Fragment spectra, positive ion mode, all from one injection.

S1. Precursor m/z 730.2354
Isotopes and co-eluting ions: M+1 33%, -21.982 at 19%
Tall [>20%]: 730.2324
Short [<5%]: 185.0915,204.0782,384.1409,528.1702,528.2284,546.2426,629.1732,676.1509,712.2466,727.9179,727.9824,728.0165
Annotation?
Best ion formula, uncertain: C26H45NNaO21+. A better scan would help confirm this. Retention time: 7.9 min.

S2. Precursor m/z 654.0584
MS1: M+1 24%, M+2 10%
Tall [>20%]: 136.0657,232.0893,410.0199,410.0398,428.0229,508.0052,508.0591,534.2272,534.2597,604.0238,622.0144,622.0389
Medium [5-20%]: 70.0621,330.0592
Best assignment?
Likely formula C16H26N5O17P3 ([M+H]+, ion C16H27N5O17P3+). Likely class: Purine nucleotides. A better scan would help confirm this. Retention time: 8.0 min.
Possible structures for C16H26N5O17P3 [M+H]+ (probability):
- COC1OC(COP(=O)(O)OP(=O)(O)OCC2OC(n3cnc4c(N)ncnc43)C(OP(=O)(O)O)C2O)C(O)C1O (in silico), p=0.08
- CC1OC(OP(=O)(O)OP(=O)(O)OCC2OC(n3cnc4c(N)ncnc43)C(O)C2OP(=O)(O)O)C(O)C(O)C1O (in silico), p=0.05
- CC1OC(OP(=O)(O)OP(=O)(O)OCC2OC(n3cnc4c(N)ncnc43)C(OP(=O)(O)O)C2O)C(O)C(O)C1O (in silico), p=0.04
- other, p=0.83
Fragment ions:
- 622.0389: C15H23N5O16P3+ (loss of CH4O)
- 604.0238: C15H21N5O15P3+ (loss of CH6O2)

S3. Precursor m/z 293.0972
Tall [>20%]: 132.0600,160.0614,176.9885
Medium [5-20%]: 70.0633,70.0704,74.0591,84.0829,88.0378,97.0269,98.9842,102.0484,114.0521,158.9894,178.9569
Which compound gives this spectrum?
Best ion formula, uncertain: C10H17N2O8+. Much of the strong signal is not assigned to this ion. The spectrum may be mixed. Retention time: 8.0 min.

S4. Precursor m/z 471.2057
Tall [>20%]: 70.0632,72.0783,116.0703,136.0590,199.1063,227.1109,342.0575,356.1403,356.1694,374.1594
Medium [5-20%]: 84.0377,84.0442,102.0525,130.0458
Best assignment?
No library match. Formula: undetermined. Small ions: 116.0703 C5H10NO2+, 84.0442 C4H6NO+. The spectrum may be mixed. Retention time: 7.9 min.

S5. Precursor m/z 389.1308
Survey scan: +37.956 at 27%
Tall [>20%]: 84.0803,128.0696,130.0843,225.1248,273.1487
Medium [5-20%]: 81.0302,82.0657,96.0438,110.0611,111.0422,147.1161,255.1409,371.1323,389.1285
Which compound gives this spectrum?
Likely formula C12H25N2O10P ([M+H]+, ion C12H26N2O10P+). A better scan would help confirm this. Retention time: 8.0 min.
Possible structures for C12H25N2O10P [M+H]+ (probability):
- Fructoselysine 6-phosphate, NC(CCCCNCC(=O)C(O)C(O)C(O)COP(=O)(O)O)C(=O)O, p=0.24
- NC(CCCCNCC(=O)C(OP(=O)(O)O)C(O)C(O)CO)C(=O)O (in silico), p=0.04
- NCCCCC(NCC(=O)C(OP(=O)(O)O)C(O)C(O)CO)C(=O)O, p=0.03
- other, p=0.69
Fragment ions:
- 389.1285: C12H26N2O10P+ precursor
- 147.1161: C11H15+
- 128.0696: C6H10NO2+
- 110.0611: C6H8NO+
- 96.0438: C5H6NO+
- 84.0803: C5H10N+
- 82.0657: C5H8N+

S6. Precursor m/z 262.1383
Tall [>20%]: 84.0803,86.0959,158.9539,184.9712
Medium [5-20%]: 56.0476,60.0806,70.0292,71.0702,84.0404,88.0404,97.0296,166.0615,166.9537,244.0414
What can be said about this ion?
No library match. Formula: undetermined. Small ions: 86.0959 C5H12N+, 84.0803 C5H10N+, 70.0292 C3H4NO+, 60.0806 C3H10N+. Commonly read as 86.0959 (leucine or isoleucine immonium), 84.0803 (lysine or pipecolate immonium), though other structures fit. The spectrum may be mixed. Retention time: 7.9 min.

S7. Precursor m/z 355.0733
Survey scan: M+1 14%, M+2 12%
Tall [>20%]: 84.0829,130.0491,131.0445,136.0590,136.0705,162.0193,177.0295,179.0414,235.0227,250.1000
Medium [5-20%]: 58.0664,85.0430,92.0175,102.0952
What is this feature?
Best ion formula, uncertain: C10H19N4O6S2+. Retention time: 7.9 min.
Possible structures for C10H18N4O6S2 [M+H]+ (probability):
- Cys-Gly disulfide, NC(CSSCC(N)C(=O)NCC(=O)O)C(=O)NCC(=O)O, p=0.39
- NCC(=O)NC(CSSCC(NC(=O)CN)C(=O)O)C(=O)O, p=0.15
- NCC(=O)NC(CSSCC(N)C(=O)NCC(=O)O)C(=O)O, p=0.03
- other, p=0.43
Fragment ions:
- 179.0414: C4H11N4S2+
- 177.0295: C8H5N2O3+
- 136.0705: C3H10N3O3+
- 131.0445: C4H7N2O3+
- 130.0491: C5H8NO3+
- 92.0175: C2H6NOS+
- 58.0664: C3H8N+

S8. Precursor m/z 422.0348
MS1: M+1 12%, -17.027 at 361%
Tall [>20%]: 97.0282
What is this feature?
[M+NH4]+ of C9H14N2O12P2, probably Uridine 5'-diphosphate, O=c1ccn(C2OC(COP(=O)(O)OP(=O)(O)O)C(O)C2O)c(=O)[nH]1. Likely class: Pyrimidine nucleotides. Retention time: 7.9 min.
Possible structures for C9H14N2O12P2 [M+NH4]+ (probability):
- Uridine 5'-diphosphate, O=c1ccn(C2OC(COP(=O)(O)OP(=O)(O)O)C(O)C2O)c(=O)[nH]1, p=0.88
- other, p=0.12
Fragment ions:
- 97.0282: C5H5O2+

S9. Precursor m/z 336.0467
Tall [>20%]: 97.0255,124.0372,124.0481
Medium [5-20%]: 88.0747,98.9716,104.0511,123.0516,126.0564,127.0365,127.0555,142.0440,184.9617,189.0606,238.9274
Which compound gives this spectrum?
The ion is C11H15NO9P+. Likely class: Pyrimidine nucleotides. A better scan would help confirm this. Retention time: 8.0 min.
Fragment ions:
- 127.0555: C10H7+
- 88.0747: C4H10NO+

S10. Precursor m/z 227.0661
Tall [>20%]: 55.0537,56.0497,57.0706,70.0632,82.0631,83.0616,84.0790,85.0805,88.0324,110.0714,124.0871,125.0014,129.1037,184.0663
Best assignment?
The ion is C9H11N2O5+. This ion alone may not settle the call. Retention time: 7.9 min.

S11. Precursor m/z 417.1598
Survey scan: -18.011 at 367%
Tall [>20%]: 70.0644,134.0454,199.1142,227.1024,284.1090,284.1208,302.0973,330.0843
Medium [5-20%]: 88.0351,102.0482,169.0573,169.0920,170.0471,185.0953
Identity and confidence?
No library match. Tentative formulas, best first: C20H25N4O4S+ 0.13. Small ions: 70.0644 C4H8N+. Commonly read as 70.0644 (proline immonium), though other structures fit. Retention time: 7.9 min.

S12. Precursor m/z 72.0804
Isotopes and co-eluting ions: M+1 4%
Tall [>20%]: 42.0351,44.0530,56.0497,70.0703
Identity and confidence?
Likely formula C4H9N ([M+H]+, ion C4H10N+). A better scan would help confirm this. Retention time: 7.9 min.
Fragment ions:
- 56.0497: C3H6N+ (loss of CH4)
- 42.0351: C2H4N+ (loss of C2H6)

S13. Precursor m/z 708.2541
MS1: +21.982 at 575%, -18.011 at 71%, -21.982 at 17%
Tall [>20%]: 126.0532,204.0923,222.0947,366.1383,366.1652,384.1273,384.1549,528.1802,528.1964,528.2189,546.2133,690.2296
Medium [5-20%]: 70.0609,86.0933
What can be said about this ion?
Best ion formula, uncertain: C26H46NO21+. Retention time: 7.9 min.
Possible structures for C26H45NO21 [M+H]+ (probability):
- Glycan LNnT, CC(=O)NC1C(OC2C(O)C(CO)OC(OC3C(CO)OC(O)C(O)C3O)C2O)OC(CO)C(OC2OC(CO)C(O)C(O)C2O)C1O, p=0.04
- CC(=O)NC1C(OC2C(CO)OC(OC3C(OC4C(O)OC(CO)C(O)C4O)OC(CO)C(O)C3O)C(O)C2O)OC(CO)C(O)C1O, p=0.04
- CC(=O)NC1C(OC2C(O)OC(CO)C(O)C2O)OC(COC2OC(COC3OC(CO)C(O)C(O)C3O)C(O)C(O)C2O)C(O)C1O, p=0.03
- other, p=0.89
Fragment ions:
- 528.1964: C20H34NO15+
- 528.1802: C16H34NO18+
- 384.1273: C17H22NO9+
- 366.1383: C14H24NO10+

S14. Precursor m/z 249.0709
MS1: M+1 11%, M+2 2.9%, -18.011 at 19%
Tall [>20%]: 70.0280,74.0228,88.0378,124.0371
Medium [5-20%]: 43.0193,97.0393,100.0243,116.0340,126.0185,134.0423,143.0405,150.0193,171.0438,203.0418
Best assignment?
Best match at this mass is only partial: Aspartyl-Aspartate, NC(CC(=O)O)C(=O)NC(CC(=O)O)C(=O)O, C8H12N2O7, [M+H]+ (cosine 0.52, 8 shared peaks). Formula: undetermined. Small ions: 126.0185 C5H4NO3+, 116.0340 C4H6NO3+, 97.0393 C4H5N2O+, 88.0378 C3H6NO2+, 74.0228 C2H4NO2+, 70.0280 C3H4NO+. Retention time: 7.9 min.

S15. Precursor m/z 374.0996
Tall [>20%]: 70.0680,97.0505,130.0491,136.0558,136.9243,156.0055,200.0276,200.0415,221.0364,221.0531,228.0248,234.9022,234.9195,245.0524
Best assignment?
Likely formula C12H21N3O7S ([M+Na]+, ion C12H21N3NaO7S+). Likely class: Carboxylic acids and derivatives. This ion alone may not settle the call. The spectrum may be mixed. Retention time: 8.0 min.
Fragment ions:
- 221.0531: C8H10N2NaO4+
- 130.0491: C5H8NO3+

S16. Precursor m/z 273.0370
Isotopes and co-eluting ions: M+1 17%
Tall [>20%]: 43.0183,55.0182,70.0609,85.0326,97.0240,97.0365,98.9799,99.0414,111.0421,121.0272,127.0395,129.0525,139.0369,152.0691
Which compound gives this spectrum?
The ion is C7H14O9P+. Much of the strong signal is not assigned to this ion. Retention time: 7.9 min.

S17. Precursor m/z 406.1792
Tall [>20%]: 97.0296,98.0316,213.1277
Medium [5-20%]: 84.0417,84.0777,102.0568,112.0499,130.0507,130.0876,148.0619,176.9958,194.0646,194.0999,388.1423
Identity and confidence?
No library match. Formula: undetermined. Small ions: 130.0876 C6H12NO2+, 97.0296 C5H5O2+. The spectrum may be mixed. Retention time: 8.0 min.

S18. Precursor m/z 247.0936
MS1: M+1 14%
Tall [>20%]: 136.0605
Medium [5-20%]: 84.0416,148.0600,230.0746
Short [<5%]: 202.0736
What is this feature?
The ion is C10H11N6O2+. A better scan would help confirm this. Retention time: 7.9 min.
Possible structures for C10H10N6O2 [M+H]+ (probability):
- Nc1ncnc2c1ncn2C1CCC(=O)NC1=O (in silico), p=0.07
- O=C1CCC(C(=O)Nc2ncnc3nc[nH]c23)N1 (in silico), p=0.05
- other, p=0.88
Fragment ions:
- 202.0736: C9H8N5O+ (loss of CH3NO)
- 136.0605: C5H6N5+

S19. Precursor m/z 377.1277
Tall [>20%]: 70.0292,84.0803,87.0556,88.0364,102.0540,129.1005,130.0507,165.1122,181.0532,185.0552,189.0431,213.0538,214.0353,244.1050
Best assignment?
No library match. Tentative formulas, best first: C19H19F2N2O4+ 0.30. Small ions: 102.0540 C4H8NO2+, 87.0556 C3H7N2O+, 84.0803 C5H10N+, 70.0292 C3H4NO+. Commonly read as 84.0803 (lysine or pipecolate immonium), though other structures fit. Retention time: 8.0 min.

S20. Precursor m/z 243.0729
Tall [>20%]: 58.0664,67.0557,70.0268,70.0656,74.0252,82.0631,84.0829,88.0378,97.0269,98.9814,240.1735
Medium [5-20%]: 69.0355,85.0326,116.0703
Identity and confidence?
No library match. Formula: undetermined. Small ions: 116.0703 C5H10NO2+, 88.0378 C3H6NO2+, 70.0656 C4H8N+, 58.0664 C3H8N+. Commonly read as 70.0656 (proline immonium), though other structures fit. The spectrum may be mixed. Retention time: 8.0 min.

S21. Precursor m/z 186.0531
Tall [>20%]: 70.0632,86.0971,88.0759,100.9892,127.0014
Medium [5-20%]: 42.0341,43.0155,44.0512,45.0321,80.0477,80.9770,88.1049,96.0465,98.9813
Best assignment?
Tentatively 2-(2-hydroxyethylamino)ethyl dihydrogen phosphate, O=P(O)(O)OCCNCCO (C4H12NO5P, [M+H]+). The spectrum may be mixed. Retention time: 7.9 min.

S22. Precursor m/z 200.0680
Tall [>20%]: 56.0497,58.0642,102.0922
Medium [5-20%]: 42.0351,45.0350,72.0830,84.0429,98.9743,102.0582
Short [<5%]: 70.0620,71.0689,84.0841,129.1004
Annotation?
Likely formula C5H14NO5P ([M+H]+, ion C5H15NO5P+). Retention time: 7.9 min.
Possible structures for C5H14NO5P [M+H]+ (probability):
- 2-[2-hydroxyethyl(methyl)amino]ethyl dihydrogen phosphate, CN(CCO)CCOP(=O)(O)O (in silico), p=0.22
- other, p=0.78
Fragment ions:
- 102.0922: C5H12NO+ (loss of H3PO4)
- 84.0429: C4H6NO+
- 58.0642: C3H8N+
- 56.0497: C3H6N+
- 42.0351: C2H4N+

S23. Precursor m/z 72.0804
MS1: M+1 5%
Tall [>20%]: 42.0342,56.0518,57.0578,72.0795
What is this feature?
Best ion formula, uncertain: C4H10N+. May be an in-source fragment. Retention time: 8.0 min.
Fragment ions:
- 72.0795: C4H10N+ precursor
- 42.0342: C2H4N+ (loss of C2H6)

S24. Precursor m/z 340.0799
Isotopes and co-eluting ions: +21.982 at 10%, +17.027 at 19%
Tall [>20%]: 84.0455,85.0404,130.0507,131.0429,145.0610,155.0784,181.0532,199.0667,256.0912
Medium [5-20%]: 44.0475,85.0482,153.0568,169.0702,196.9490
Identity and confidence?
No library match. Formula: undetermined. Small ions: 85.0404 C3H5N2O+, 84.0455 C4H6NO+. Commonly read as 84.0455 (glutamate or glutamine fragment), though other structures fit. Retention time: 7.9 min.

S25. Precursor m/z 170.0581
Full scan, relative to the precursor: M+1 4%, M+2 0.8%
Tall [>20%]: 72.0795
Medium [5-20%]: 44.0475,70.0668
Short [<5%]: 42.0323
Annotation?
[M+H]+ of C4H12NO4P, probably Demanyl phosphate, CN(C)CCOP(=O)(O)O. Likely class: Organic phosphoric acids and derivatives. Retention time: 8.0 min.
Possible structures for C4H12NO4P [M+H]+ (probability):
- Demanyl phosphate, CN(C)CCOP(=O)(O)O, p=0.79
- other, p=0.21
Fragment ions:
- 72.0795: C4H10N+ (*CCN(C)C)
- 42.0323: C2H4N+

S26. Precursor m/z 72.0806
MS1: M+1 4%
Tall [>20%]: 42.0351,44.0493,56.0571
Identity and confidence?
Best ion formula, uncertain: C4H10N+. May be an in-source fragment. Retention time: 8.0 min.
Fragment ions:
- 44.0493: C2H6N+ (loss of C2H4)
- 42.0351: C2H4N+ (loss of C2H6)

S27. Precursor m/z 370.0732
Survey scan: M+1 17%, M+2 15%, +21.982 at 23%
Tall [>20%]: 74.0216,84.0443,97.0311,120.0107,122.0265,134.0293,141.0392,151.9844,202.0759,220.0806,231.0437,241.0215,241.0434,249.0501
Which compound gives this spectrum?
Best ion formula, uncertain: C11H20N3O7S2+. Retention time: 8.0 min.
Fragment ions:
- 231.0437: C8H11N2O4S+
- 151.9844: C3H6NO2S2+
- 141.0392: C3H9O6+
- 122.0265: C3H8NO2S+
- 120.0107: C3H6NO2S+
- 84.0443: C4H6NO+

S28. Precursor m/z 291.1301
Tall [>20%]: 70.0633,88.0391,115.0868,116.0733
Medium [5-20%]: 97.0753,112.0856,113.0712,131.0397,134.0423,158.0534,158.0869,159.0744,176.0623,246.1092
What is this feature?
Best ion formula, uncertain: C10H19N4O6+. A better scan would help confirm this. Retention time: 7.9 min.

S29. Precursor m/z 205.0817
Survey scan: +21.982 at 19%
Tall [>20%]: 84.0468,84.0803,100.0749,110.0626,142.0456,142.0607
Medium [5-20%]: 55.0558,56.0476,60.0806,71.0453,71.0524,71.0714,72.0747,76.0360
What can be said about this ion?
Best ion formula, uncertain: C7H13N2O5+. This spectrum alone may not be enough to confirm it. Retention time: 7.9 min.

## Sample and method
Species: Homo sapiens
MS platform: ABI Sciex 6600 TripleTOF
Genotype: wild type
Strain: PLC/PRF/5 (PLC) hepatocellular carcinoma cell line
Material: Cultured cells
Sample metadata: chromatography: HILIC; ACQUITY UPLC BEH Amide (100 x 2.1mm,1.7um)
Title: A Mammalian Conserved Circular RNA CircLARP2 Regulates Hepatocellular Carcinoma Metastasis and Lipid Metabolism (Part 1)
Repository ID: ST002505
